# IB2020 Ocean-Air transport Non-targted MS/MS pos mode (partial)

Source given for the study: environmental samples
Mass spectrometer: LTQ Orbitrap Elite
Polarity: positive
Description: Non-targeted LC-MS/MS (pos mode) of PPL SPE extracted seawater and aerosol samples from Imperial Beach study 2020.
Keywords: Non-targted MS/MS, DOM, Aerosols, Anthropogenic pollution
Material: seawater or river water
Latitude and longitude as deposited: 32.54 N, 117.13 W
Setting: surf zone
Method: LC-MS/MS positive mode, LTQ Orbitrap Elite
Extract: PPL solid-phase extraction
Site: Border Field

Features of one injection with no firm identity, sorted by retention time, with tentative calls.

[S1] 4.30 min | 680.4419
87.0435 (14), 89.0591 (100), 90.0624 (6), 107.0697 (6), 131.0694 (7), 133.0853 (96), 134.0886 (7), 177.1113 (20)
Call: Ion C30H66NO15+, likely [M+NH4]+ of C30H62O15; structure open. Likely class: Organooxygen compounds. Estimated probability 0.87.
Possible structures for C30H62O15 [M+NH4]+ (probability): CCOCCOCCOCCOCCOCCOCCOCCOCCOCCOCCOCCOCCOCCOCCO: 43%; OCCOCCOCCOCCOCCOCCOCCCCOCCOCCOCCOCCOCCOCCOCCO: 17%; something else: 40%
Fragment ions: 177.1113 C8H17O4+; 133.0853 C6H13O3+; 131.0694 C6H11O3+; 107.0697 C4H11O3+; 89.0591 C4H9O2+; 87.0435 C4H7O2+

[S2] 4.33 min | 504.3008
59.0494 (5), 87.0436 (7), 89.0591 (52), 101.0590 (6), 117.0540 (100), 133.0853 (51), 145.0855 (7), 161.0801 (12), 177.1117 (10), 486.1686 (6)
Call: Likely COC(=O)COCCOCCOCCOCCOCCOCCOCCOCCOCCO (C21H42O12, [M+NH4]+). Likely class: Carboxylic acids and derivatives. Estimated probability 0.77.
Possible structures for C21H42O12 [M+NH4]+ (probability): COC(=O)COCCOCCOCCOCCOCCOCCOCCOCCOCCO: 77%; something else: 23%
Fragment ions: 177.1117 C8H17O4+; 161.0801 C7H13O4+; 145.0855 C7H13O3+; 133.0853 C6H13O3+; 117.0540 C5H9O3+; 101.0590 C5H9O2+; 89.0591 C4H9O2+; 87.0436 C4H7O2+; 59.0494 C3H7O+

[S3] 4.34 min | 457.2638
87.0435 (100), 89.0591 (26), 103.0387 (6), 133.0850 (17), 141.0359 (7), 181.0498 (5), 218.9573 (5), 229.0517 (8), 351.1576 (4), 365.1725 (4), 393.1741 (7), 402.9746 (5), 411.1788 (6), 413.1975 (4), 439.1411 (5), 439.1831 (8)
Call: Ion C20H41O11+, likely [M+H]+ of C20H40O11; structure open. Estimated probability 0.83.
Possible structures for C20H40O11 [M+H]+ (probability): CC(=O)OCCOCCOCCOCCOCCOCCOCCOCCOCCO (in silico): 15%; COC(=O)CCOCCOCCOCCOCCOCCOCCOCCOCCO: 4%; something else: 81%
Fragment ions: 133.0850 C6H13O3+; 103.0387 C4H7O3+; 89.0591 C4H9O2+; 87.0435 C4H7O2+

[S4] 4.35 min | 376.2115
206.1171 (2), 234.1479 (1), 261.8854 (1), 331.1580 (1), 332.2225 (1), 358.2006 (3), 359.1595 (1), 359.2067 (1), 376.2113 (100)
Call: Ion C21H30NO5+, likely [M+H]+ of C21H29NO5; structure open. Estimated probability 0.77.
Possible structures for C21H29NO5 [M+H]+ (probability): CCC1C2C(CCCN3C(C4CCC(=O)O4)CCC23)OC12C=C(C)C(=O)O2: 46%; something else: 54%
Fragment ions: 376.2113 precursor; 358.2006 C21H28NO4+ (loss of H2O); 234.1479 C14H20NO2+; 206.1171 C12H16NO2+

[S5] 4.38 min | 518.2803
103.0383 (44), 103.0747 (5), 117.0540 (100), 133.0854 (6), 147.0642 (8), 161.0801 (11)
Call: Tentatively COC(=O)COCCOCCOCCOCCOCCOCCOCCOCCOCC(=O)O (C21H40O13, [M+NH4]+). Estimated probability 0.66.
Possible structures for C21H40O13 [M+NH4]+ (probability): COC(=O)COCCOCCOCCOCCOCCOCCOCCOCCOCC(=O)O: 66%; something else: 34%
Fragment ions: 161.0801 C7H13O4+; 147.0642 C6H11O4+; 133.0854 C6H13O3+; 117.0540 C5H9O3+; 103.0747 C5H11O2+; 103.0383 C4H7O3+

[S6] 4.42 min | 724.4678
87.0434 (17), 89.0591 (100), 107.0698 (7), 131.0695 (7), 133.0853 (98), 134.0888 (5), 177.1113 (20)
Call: Best ion formula, uncertain: C32H70NO16+. Estimated probability 0.59.
Possible structures for C32H66O16 [M+NH4]+ (probability): OCCOCCOCCOCCOCCOCCOCCOCCCCOCCOCCOCCOCCOCCOCCOCCO (in silico): 11%; CCOCCOCCOCCOCCOCCOCCOCCOCCOCCOCCOCCOCCOCCOCCOCCO: 4%; something else: 85%
Fragment ions: 177.1113 C8H17O4+; 133.0853 C6H13O3+; 131.0695 C6H11O3+; 107.0698 C4H11O3+; 89.0591 C4H9O2+; 87.0434 C4H7O2+

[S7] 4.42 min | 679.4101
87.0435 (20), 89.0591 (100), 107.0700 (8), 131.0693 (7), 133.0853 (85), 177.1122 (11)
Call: Likely HO-PEG15-OH, OCCOCCOCCOCCOCCOCCOCCOCCOCCOCCOCCOCCOCCOCCOCCO (C30H62O16, [M+H]+). Estimated probability 0.85.
Possible structures for C30H62O16 [M+H]+ (probability): HO-PEG15-OH, OCCOCCOCCOCCOCCOCCOCCOCCOCCOCCOCCOCCOCCOCCOCCO: 85%; something else: 15%
Fragment ions: 177.1122 C8H17O4+; 133.0853 C6H13O3+; 131.0693 C6H11O3+; 107.0700 C4H11O3+; 89.0591 C4H9O2+; 87.0435 C4H7O2+

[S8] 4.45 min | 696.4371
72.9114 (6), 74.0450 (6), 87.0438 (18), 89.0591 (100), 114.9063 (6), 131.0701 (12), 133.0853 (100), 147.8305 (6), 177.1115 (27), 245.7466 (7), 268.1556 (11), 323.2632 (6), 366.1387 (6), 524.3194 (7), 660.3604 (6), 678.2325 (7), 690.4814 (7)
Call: Likely HO-PEG15-OH, OCCOCCOCCOCCOCCOCCOCCOCCOCCOCCOCCOCCOCCOCCOCCO (C30H62O16, [M+NH4]+). Estimated probability 0.86.
Possible structures for C30H62O16 [M+NH4]+ (probability): HO-PEG15-OH, OCCOCCOCCOCCOCCOCCOCCOCCOCCOCCOCCOCCOCCOCCOCCO: 86%; something else: 14%
Fragment ions: 177.1115 C8H17O4+; 133.0853 C6H13O3+; 131.0701 C6H11O3+; 89.0591 C4H9O2+; 87.0438 C4H7O2+

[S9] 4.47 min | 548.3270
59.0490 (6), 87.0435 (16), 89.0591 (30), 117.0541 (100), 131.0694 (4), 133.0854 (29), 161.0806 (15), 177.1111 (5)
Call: Likely COC(=O)COCCOCCOCCOCCOCCOCCOCCOCCOCCOCCO (C23H46O13, [M+NH4]+). Estimated probability 0.72.
Possible structures for C23H46O13 [M+NH4]+ (probability): COC(=O)COCCOCCOCCOCCOCCOCCOCCOCCOCCOCCO: 72%; O=C(O)CCOCCOCCOCCOCCOCCOCCOCCOCCOCCOCCO: 4%; something else: 24%
Fragment ions: 177.1111 C8H17O4+; 161.0806 C7H13O4+; 133.0854 C6H13O3+; 131.0694 C6H11O3+; 117.0541 C5H9O3+; 89.0591 C4H9O2+; 87.0435 C4H7O2+; 59.0490 C3H7O+

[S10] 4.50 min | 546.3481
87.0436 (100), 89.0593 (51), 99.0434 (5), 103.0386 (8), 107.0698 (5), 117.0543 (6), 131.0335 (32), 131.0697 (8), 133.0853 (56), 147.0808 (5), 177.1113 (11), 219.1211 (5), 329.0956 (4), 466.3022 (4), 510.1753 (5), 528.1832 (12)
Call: Ion C24H52NO12+, likely [M+NH4]+ of C24H48O12; structure open. Estimated probability 0.83.
Possible structures (probability): C=COCCOCCOCCOCCOCCOCCOCCOCCOCCOCCOCCO as [M+NH4]+: 21%; C1COCCOCCOCCOCCOCCOCCOCCOCCOCCOCCOCCO1 as [M+NH4]+: 7%; NCCOCCOCCOCCOCCOCCOCCOCCOCCOCCOCCOCCO as [M+H]+: 5%; C=CCOCC(O)COCCOCCOCCOCCOCCOCCOCCOCCOCCO as [M+NH4]+ (in silico): 3%; something else: 64%
Fragment ions: 219.1211 C10H19O5+; 177.1113 C8H17O4+; 147.0808 C10H11O+; 133.0853 C6H13O3+; 131.0697 C6H11O3+; 131.0335 C5H7O4+; 117.0543 C5H9O3+; 107.0698 C4H11O3+; 103.0386 C4H7O3+; 99.0434 C5H7O2+; 89.0593 C4H9O2+; 87.0436 C4H7O2+

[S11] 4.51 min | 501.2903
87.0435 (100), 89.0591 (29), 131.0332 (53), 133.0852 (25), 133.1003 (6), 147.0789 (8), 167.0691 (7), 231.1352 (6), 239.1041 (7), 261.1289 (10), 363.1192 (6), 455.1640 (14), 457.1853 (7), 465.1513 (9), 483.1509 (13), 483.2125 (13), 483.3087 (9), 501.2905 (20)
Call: Best ion formula, uncertain: C22H45O12+. Likely class: Carboxylic acids and derivatives. Estimated probability 0.59.
Fragment ions: 501.2905 precursor; 167.0691 C9H11O3+; 147.0789 C10H11O+; 133.1003 C10H13+; 133.0852 C6H13O3+; 131.0332 C5H7O4+; 89.0591 C4H9O2+; 87.0435 C4H7O2+

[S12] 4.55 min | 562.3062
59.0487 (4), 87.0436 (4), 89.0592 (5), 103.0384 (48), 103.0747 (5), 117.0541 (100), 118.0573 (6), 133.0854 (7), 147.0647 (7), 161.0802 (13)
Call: Tentatively COC(=O)COCCOCCOCCOCCOCCOCCOCCOCCOCCOCC(=O)O (C23H44O14, [M+NH4]+). Estimated probability 0.63.
Possible structures for C23H44O14 [M+NH4]+ (probability): COC(=O)COCCOCCOCCOCCOCCOCCOCCOCCOCCOCC(=O)O: 63%; something else: 37%
Fragment ions: 161.0802 C7H13O4+; 147.0647 C6H11O4+; 133.0854 C6H13O3+; 117.0541 C5H9O3+; 103.0747 C5H11O2+; 103.0384 C4H7O3+; 89.0592 C4H9O2+; 87.0436 C4H7O2+; 59.0487 C3H7O+

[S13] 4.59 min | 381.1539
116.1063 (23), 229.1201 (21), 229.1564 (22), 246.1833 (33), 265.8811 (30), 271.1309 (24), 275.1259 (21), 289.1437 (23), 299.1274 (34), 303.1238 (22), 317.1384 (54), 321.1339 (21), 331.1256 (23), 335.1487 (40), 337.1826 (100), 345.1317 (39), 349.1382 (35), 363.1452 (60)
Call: Mass differences fit 2 H2O to 345.1317. Small ions: 116.1063 C6H14NO+.

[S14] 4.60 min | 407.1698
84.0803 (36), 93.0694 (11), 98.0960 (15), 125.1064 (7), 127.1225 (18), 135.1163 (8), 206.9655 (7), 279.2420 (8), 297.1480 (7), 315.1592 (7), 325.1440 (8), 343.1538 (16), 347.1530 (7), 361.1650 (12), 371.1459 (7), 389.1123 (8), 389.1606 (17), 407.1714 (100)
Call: Mass differences fit CH2O2 + H2O to 343.1538. Small ions: 135.1163 C10H15+, 127.1225 C7H15N2+, 125.1064 C7H13N2+, 98.0960 C6H12N+, 93.0694 C7H9+, 84.0803 C5H10N+.

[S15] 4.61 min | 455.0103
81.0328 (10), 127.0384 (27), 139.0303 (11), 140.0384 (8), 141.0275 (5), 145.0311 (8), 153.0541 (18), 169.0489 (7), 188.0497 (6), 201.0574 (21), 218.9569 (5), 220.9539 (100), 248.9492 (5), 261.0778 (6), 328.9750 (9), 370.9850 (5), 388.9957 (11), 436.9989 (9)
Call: Small ions: 169.0489 C8H9O4+, 153.0541 C8H9O3+, 127.0384 C6H7O3+, 81.0328 C5H5O+.

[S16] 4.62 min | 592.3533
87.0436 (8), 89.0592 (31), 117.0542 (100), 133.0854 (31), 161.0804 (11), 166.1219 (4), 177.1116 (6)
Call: Likely COC(=O)COCCOCCOCCOCCOCCOCCOCCOCCOCCOCCOCCO (C25H50O14, [M+NH4]+). Estimated probability 0.74.
Possible structures for C25H50O14 [M+NH4]+ (probability): COC(=O)COCCOCCOCCOCCOCCOCCOCCOCCOCCOCCOCCO: 74%; something else: 26%
Fragment ions: 177.1116 C8H17O4+; 166.1219 C10H16NO+; 161.0804 C7H13O4+; 133.0854 C6H13O3+; 117.0542 C5H9O3+; 89.0592 C4H9O2+; 87.0436 C4H7O2+

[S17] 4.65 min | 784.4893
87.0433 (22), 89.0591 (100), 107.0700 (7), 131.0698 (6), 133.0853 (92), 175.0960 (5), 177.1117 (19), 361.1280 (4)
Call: Likely HO-PEG17-OH, OCCOCCOCCOCCOCCOCCOCCOCCOCCOCCOCCOCCOCCOCCOCCOCCOCCO (C34H70O18, [M+NH4]+). Likely class: Organooxygen compounds. Estimated probability 0.87.
Possible structures for C34H70O18 [M+NH4]+ (probability): HO-PEG17-OH, OCCOCCOCCOCCOCCOCCOCCOCCOCCOCCOCCOCCOCCOCCOCCOCCOCCO: 87%; something else: 13%
Fragment ions: 177.1117 C8H17O4+; 175.0960 C8H15O4+; 133.0853 C6H13O3+; 131.0698 C6H11O3+; 107.0700 C4H11O3+; 89.0591 C4H9O2+; 87.0433 C4H7O2+

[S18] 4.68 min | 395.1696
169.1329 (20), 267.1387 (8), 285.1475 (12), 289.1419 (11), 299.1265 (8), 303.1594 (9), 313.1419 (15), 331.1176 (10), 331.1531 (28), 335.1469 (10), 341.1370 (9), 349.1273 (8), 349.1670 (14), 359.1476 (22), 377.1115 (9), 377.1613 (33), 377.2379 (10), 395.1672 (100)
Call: Ion C20H27O8+, likely [M+H]+ of C20H26O8; structure open. Estimated probability 0.89.
Fragment ions: 395.1672 precursor; 359.1476 C20H23O6+ (loss of 2 H2O); 349.1273 C18H21O7+ (loss of C2H6O); 341.1370 C20H21O5+ (loss of 3 H2O); 335.1469 C18H23O6+ (loss of C2H4O2); 331.1531 C19H23O5+ (loss of CH2O2 + H2O); 313.1419 C19H21O4+ (loss of CH6O4); 299.1265 C18H19O4+ (loss of C2H8O4); 289.1419 C17H21O4+; 285.1475 C18H21O3+

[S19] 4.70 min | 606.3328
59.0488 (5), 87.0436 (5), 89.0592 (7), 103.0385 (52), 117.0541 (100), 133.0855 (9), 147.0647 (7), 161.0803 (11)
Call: Likely COC(=O)COCCOCCOCCOCCOCCOCCOCCOCCOCCOCCOCC(=O)O (C25H48O15, [M+NH4]+). Estimated probability 0.71.
Possible structures for C25H48O15 [M+NH4]+ (probability): COC(=O)COCCOCCOCCOCCOCCOCCOCCOCCOCCOCCOCC(=O)O: 71%; something else: 29%
Fragment ions: 161.0803 C7H13O4+; 147.0647 C6H11O4+; 133.0855 C6H13O3+; 117.0541 C5H9O3+; 103.0385 C4H7O3+; 89.0592 C4H9O2+; 87.0436 C4H7O2+; 59.0488 C3H7O+

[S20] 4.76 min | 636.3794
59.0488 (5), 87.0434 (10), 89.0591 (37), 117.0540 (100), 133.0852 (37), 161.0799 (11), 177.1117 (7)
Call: Likely COC(=O)COCCOCCOCCOCCOCCOCCOCCOCCOCCOCCOCCOCCO (C27H54O15, [M+NH4]+). Likely class: Carboxylic acids and derivatives. Estimated probability 0.74.
Possible structures for C27H54O15 [M+NH4]+ (probability): COC(=O)COCCOCCOCCOCCOCCOCCOCCOCCOCCOCCOCCOCCO: 74%; O=C(O)CCOCCOCCOCCOCCOCCOCCOCCOCCOCCOCCOCCOCCO: 6%; something else: 20%
Fragment ions: 177.1117 C8H17O4+; 161.0799 C7H13O4+; 133.0852 C6H13O3+; 117.0540 C5H9O3+; 89.0591 C4H9O2+; 87.0434 C4H7O2+; 59.0488 C3H7O+

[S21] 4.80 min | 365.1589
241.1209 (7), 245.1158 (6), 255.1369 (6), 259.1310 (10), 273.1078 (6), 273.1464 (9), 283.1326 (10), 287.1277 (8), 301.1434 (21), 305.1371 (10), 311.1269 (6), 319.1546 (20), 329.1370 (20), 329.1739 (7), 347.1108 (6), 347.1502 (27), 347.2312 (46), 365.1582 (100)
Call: Ion C19H25O7+, likely [M+H]+ of C19H24O7; structure open.

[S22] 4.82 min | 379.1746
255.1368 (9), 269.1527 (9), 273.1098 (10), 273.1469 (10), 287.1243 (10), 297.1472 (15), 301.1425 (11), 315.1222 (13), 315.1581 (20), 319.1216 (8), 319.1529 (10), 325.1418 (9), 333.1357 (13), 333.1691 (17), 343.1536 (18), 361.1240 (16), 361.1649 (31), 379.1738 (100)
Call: Ion C20H27O7+, likely [M+H]+ of C20H26O7; structure open. Estimated probability 0.95.
Fragment ions: 379.1738 precursor; 343.1536 C20H23O5+ (loss of 2 H2O); 333.1691 C19H25O5+ (loss of CH2O2); 325.1418 C20H21O4+ (loss of 3 H2O); 319.1529 C18H23O5+ (loss of C2H4O2); 315.1581 C19H23O4+ (loss of CH2O2 + H2O); 315.1222 C18H19O5+ (loss of C2H8O2); 301.1425 C18H21O4+ (loss of C2H6O3); 297.1472 C19H21O3+ (loss of CH6O4); 273.1469 C17H21O3+; 269.1527 C18H21O2+; 255.1368 C17H19O2+

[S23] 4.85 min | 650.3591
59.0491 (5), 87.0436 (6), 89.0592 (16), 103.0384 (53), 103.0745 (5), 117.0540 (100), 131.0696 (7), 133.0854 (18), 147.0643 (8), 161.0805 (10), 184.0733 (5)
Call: Likely COC(=O)COCCOCCOCCOCCOCCOCCOCCOCCOCCOCCOCCOCC(=O)O (C27H52O16, [M+NH4]+). Estimated probability 0.71.
Possible structures for C27H52O16 [M+NH4]+ (probability): COC(=O)COCCOCCOCCOCCOCCOCCOCCOCCOCCOCCOCCOCC(=O)O: 71%; something else: 29%
Fragment ions: 161.0805 C7H13O4+; 147.0643 C6H11O4+; 133.0854 C6H13O3+; 131.0696 C6H11O3+; 117.0540 C5H9O3+; 103.0745 C5H11O2+; 103.0384 C4H7O3+; 89.0592 C4H9O2+; 87.0436 C4H7O2+; 59.0491 C3H7O+

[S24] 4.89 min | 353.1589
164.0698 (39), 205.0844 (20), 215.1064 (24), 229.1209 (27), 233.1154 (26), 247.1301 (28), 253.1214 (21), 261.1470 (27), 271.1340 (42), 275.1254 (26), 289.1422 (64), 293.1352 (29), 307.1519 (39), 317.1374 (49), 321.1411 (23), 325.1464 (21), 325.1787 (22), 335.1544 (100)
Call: Mass differences fit 2 H2O to 317.1374, CH2O2 to 307.1519, CH2O2 + H2O to 289.1422.

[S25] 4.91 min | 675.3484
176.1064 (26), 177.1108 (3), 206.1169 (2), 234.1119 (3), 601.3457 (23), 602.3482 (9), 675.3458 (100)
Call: Mass differences fit C2H2O3 to 601.3457. Candidate ion formulas, none certain: C36H55N2O6S2+ (score 0.14, explains 100%).
